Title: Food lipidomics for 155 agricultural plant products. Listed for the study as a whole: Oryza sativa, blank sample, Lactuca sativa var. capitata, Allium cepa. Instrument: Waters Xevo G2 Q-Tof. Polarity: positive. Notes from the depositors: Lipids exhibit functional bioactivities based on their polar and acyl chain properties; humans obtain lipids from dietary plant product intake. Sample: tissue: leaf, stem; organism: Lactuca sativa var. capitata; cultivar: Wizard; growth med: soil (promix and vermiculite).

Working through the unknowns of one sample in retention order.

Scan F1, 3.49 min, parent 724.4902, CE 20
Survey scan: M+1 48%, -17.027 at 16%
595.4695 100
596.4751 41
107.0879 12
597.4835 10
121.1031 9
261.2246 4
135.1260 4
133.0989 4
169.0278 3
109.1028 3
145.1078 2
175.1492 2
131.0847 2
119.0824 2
Ion formula C40H71NO8P+; adduct and structure open.

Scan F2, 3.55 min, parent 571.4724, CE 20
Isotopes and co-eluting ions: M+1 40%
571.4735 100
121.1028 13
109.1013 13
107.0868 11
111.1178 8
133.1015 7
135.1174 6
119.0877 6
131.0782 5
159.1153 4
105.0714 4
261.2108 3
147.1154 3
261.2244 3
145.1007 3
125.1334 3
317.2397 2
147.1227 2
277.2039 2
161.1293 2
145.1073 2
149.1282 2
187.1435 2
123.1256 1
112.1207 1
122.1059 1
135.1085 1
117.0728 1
Ion formula probably C37H63O4+. This scan alone may not settle the call. (p = 0.80).
Peak assignments: 571.4735 C37H63O4+ (precursor); 261.2244 C18H29O+; 159.1153 C12H15+; 147.1154 C11H15+; 145.1007 C11H13+; 135.1174 C10H15+; 133.1015 C10H13+; 125.1334 C9H17+; 111.1178 C8H15+; 109.1013 C8H13+; 107.0868 C8H11+; 105.0714 C8H9+

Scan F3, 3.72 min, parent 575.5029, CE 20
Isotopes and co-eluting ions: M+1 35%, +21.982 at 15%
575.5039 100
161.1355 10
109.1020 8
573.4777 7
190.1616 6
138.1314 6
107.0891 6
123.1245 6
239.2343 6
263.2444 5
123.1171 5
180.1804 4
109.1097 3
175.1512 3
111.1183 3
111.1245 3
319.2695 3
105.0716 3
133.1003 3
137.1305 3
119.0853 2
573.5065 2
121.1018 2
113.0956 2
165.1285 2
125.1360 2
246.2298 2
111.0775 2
Ion formula probably C37H67O4+. This scan alone may not settle the call.

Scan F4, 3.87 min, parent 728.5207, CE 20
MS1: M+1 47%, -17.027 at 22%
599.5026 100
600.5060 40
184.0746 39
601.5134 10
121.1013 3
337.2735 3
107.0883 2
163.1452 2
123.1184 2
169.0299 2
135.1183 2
Ion formula probably C40H75NO8P+. (p = 0.64).
Peak assignments: 599.5026 C39H67O4+ (loss of CH8NO4P)

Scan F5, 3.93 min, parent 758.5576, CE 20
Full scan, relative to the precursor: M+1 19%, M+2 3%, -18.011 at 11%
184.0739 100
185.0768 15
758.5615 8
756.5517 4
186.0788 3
Probably PC 34:2, C42H80NO8P, as [M+H]+. This scan alone may not settle the call. (p = 0.79)

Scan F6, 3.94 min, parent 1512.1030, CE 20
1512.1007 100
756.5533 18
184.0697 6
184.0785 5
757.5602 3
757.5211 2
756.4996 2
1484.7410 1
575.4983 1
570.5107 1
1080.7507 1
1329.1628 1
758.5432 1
Ion formula C84H157N2O16P2+; adduct and structure open. Another ion of the same compound would help confirm this.

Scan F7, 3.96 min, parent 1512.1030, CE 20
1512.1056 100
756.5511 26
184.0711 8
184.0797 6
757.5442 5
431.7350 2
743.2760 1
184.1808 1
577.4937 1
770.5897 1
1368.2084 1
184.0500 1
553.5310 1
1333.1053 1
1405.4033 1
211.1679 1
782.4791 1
Ion formula C84H157N2O16P2+; adduct and structure open. Another ion of the same compound would help confirm this.

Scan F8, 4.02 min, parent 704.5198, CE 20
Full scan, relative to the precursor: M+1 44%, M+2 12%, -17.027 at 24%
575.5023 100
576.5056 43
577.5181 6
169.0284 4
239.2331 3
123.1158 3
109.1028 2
Tentatively CCCCCC=CCC=CCCCCCCCC(=O)OC(COC(=O)CCCCCCCCCCCCCCC)COP(=O)(O)OC or a related isomer (C38H71O8P, [M+NH4]+). Class: Glycerophospholipids. (p = 0.51).
Peak assignments: 577.5181 C37H69O4+ (loss of CH6NO4P); 575.5023 C37H67O4+ (loss of CH8NO4P)
Structure candidates for C38H71O8P [M+NH4]+, most likely first: 0.51 CCCCCC=CCC=CCCCCCCCC(=O)OC(COC(=O)CCCCCCCCCCCCCCC)COP(=O)(O)OC; 0.05 CCCCCC=CCC=CCCCCCCCC(=O)OCC(COP(=O)(O)OC)OC(=O)CCCCCCCCCCCCCCC (in silico); 0.03 CCCCCCC=CCC=CCCCCCCCC(=O)OC(COC(=O)CCCCCCCCCCCCCC)COP(=O)(O)OC; 0.41 other

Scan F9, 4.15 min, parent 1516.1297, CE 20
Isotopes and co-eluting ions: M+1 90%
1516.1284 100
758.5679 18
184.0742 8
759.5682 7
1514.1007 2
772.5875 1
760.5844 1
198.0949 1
Ion formula C84H161N2O16P2+; adduct and structure open. Another ion of the same compound would help confirm this.

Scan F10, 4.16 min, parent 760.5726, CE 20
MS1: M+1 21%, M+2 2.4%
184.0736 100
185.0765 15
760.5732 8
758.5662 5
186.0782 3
Probably PC 34:2, C42H80NO8P, as [M+H]+. What was isolated is the M+2 isotope of that ion. (p = 0.75)

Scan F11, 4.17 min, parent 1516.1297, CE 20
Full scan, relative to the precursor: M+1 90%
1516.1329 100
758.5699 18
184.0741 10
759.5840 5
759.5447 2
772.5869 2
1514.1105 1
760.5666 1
Ion formula C84H161N2O16P2+; adduct and structure open. Another ion of the same compound would help confirm this.

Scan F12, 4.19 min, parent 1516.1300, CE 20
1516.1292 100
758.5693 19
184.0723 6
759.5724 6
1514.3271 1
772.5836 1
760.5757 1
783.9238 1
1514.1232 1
Ion formula C84H161N2O16P2+; adduct and structure open. Another ion of the same compound would help confirm this.

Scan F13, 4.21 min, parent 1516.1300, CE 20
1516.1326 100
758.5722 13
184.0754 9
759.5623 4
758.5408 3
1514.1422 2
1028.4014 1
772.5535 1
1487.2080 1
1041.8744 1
Ion formula C84H161N2O16P2+; adduct and structure open. Another ion of the same compound would help confirm this.

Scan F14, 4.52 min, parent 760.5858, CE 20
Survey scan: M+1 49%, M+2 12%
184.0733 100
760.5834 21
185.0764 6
C42H83NO8P+; most likely C42H82NO8P as [M+H]+. No structure assigned. (p = 0.88).
Peak assignments: 760.5834 C42H83NO8P+ (precursor); 184.0733 C5H15NO4P+

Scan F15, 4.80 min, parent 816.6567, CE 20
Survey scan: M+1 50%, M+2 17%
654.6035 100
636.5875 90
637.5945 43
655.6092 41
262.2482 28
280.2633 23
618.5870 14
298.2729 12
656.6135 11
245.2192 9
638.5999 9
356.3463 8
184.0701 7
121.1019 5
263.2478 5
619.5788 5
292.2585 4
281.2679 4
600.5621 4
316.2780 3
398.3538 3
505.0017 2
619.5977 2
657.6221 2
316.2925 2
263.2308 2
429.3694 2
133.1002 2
A weak lead: HexCer 40:1;O4, C46H89NO10, [M+H]+. (p = 0.66).
Peak assignments: 654.6035 C40H80NO5+ (loss of C6H10O5); 637.5945 C44H77O2+ (loss of C2H13NO8); 636.5875 C40H78NO4+ (loss of C6H12O6); 619.5788 C44H75O+ (loss of C2H15NO9); 618.5870 C40H76NO3+ (loss of C6H14O7); 298.2729 C18H36NO2+; 280.2633 C18H34NO+

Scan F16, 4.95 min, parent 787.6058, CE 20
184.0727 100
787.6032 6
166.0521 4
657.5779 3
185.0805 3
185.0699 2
Ion formula C44H85NO8P+; adduct and structure open. What was isolated is the M+1 isotope of that ion. (p = 0.93)

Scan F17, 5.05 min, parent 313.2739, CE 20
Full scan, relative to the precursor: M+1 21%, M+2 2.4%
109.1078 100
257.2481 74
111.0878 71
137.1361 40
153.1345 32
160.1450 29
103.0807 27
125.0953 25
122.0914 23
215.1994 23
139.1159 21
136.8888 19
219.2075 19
Ion formula C19H37O3+; adduct and structure open. This scan alone may not settle the call. Some main peaks are unassigned, so the spectrum may be mixed.

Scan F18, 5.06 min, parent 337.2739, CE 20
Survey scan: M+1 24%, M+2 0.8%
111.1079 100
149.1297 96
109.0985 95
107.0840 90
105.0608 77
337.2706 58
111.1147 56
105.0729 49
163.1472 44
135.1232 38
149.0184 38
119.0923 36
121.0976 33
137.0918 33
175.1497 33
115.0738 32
Ion formula C21H37O3+; adduct and structure open. Possibly formed in the source. Some main peaks are unassigned, so the spectrum may be mixed.

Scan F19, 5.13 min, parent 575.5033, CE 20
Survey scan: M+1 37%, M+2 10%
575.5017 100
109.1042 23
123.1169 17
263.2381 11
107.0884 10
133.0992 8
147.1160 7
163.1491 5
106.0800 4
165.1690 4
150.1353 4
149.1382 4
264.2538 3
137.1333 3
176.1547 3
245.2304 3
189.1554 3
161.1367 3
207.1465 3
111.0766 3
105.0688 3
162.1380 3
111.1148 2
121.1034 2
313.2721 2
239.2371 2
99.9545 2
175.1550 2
Ion formula probably C37H67O4+. This scan alone may not settle the call.
